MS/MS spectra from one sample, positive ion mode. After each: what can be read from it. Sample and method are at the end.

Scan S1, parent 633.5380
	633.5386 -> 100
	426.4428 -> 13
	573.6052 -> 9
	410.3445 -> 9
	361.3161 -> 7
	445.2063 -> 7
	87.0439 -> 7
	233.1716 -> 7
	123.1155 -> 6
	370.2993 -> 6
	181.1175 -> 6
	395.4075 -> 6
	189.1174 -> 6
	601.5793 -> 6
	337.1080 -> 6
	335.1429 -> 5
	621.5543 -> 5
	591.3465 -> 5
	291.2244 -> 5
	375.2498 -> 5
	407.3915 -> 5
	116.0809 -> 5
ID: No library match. No confident formula. Small ions: 116.0809 C4H10N3O+, 87.0439 C4H7O2+. Eluted at 9.8 min.

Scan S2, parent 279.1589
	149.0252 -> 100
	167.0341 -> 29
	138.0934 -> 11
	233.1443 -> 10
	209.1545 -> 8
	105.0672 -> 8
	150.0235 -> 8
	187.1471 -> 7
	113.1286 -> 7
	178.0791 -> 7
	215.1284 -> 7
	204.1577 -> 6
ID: C16H23O4+; most likely C16H22O4 as [M+H]+. No structure assigned. Much of the strong signal is not assigned to this ion. Eluted at 8.4 min.

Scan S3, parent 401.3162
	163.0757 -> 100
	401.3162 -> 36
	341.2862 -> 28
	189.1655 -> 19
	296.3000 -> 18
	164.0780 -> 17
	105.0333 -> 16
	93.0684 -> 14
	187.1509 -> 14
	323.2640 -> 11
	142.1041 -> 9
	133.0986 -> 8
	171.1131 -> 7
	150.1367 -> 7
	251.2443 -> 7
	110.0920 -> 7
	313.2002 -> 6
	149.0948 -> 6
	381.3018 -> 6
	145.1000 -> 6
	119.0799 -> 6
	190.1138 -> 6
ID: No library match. Tentative formulas, best first: C25H41N2O2+ 0.25. Eluted at 6.2 min.

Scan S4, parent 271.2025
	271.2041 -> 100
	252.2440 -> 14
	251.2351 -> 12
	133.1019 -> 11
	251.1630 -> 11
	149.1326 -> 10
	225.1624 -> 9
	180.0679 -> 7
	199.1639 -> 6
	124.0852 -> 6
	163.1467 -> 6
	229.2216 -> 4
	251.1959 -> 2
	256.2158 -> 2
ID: Best ion formula, uncertain: C17H28NaO+. Another ion of the same compound would help confirm this. Eluted at 7.4 min.

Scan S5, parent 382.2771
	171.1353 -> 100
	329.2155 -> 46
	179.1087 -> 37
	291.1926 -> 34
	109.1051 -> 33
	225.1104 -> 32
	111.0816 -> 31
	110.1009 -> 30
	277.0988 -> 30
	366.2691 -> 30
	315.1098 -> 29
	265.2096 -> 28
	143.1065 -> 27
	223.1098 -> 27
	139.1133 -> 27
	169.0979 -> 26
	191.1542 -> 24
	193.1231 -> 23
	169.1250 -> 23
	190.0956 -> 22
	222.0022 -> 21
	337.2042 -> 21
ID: Best ion formula, uncertain: C18H40NO7+. This scan alone may not settle the call. Much of the strong signal is not assigned to this ion. Eluted at 4.9 min.

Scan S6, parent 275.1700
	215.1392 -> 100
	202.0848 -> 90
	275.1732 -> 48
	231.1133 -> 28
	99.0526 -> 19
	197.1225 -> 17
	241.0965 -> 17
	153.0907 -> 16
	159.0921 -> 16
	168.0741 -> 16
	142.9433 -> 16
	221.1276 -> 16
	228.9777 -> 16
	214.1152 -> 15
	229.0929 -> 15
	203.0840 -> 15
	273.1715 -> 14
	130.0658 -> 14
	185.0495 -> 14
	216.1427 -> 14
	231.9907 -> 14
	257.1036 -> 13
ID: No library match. No confident formula. Neutral losses: C6H6 to 197.1225. Eluted at 1.9 min.

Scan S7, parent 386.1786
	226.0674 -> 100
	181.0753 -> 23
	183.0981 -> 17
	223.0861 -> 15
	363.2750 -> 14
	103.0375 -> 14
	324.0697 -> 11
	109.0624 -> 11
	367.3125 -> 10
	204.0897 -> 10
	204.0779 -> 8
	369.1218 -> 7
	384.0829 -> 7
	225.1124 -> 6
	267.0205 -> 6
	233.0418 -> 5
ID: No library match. No confident formula. Neutral losses: C8H13NO5 to 183.0981. Small ions: 103.0375 C4H7O3+. Eluted at 1.3 min.

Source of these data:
Species: Homo sapiens
MS platform: maXis
Preparation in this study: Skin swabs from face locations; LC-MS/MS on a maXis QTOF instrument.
Run details: material: facial skin swab; time: day 1, 8 hours after first use; treatment: Colgate facial cleanser
Data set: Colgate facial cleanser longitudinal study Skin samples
Keywords: Facial cleanser, skin, temporal
